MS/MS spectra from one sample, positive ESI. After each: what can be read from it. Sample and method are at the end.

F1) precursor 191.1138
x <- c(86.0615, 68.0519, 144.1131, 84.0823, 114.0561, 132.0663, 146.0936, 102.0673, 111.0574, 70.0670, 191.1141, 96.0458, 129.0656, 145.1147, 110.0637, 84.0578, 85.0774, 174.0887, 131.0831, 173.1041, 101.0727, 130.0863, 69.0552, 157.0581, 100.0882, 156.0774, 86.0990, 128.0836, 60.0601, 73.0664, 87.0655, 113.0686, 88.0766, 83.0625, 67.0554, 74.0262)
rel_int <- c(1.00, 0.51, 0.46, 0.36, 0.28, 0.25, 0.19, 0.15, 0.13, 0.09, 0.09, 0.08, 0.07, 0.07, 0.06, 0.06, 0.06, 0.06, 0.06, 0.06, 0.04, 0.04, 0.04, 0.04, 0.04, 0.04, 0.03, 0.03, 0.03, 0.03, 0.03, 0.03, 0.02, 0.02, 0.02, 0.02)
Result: Likely formula C6H14N4O3 ([M+H]+, ion C6H15N4O3+). RT = 19 s

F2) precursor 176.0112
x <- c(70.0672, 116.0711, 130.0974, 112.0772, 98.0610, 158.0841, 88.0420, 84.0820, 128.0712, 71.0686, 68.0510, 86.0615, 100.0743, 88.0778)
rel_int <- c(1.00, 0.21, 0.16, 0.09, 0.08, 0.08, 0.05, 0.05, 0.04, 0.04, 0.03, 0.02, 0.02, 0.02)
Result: Tentative composition C7H7KNO2+. Another ion of the same compound would help confirm this. Some main peaks are unassigned, so the spectrum may be mixed. RT = 18 s

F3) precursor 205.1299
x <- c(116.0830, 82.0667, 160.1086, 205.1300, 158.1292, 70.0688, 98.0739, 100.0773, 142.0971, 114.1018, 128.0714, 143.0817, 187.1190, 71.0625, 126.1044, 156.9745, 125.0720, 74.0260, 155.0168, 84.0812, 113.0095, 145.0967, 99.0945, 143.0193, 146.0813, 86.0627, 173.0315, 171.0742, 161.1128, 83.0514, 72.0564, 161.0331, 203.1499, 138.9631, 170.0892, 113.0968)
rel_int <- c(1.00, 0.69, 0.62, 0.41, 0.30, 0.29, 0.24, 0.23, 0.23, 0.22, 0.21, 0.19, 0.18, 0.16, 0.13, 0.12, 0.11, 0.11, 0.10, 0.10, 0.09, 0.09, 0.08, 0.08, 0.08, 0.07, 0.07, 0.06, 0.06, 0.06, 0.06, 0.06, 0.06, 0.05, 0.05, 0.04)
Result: Tentative composition C7H17N4O3+. RT = 17 s

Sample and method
Source given for the study: food metagenome
Mass spectrometer: maXis
Study design: A broad survey of food and beverage samples (plant, animal, fungal, complex foods and drinks) profiled by untargeted LC-MS/MS after a standard ethanol extraction. The design is a reference catalogue of many food types rather than a controlled intervention.
Material: Mung_beans_NS_as_to_fat_added_in_cooking
Food category: food_source_plant
Setting: solid material, frozen
Extract: ethanol-water (19:1)
Method: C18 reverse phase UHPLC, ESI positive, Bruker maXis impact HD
Study: GFOP - Food - Beverage - Data set 1
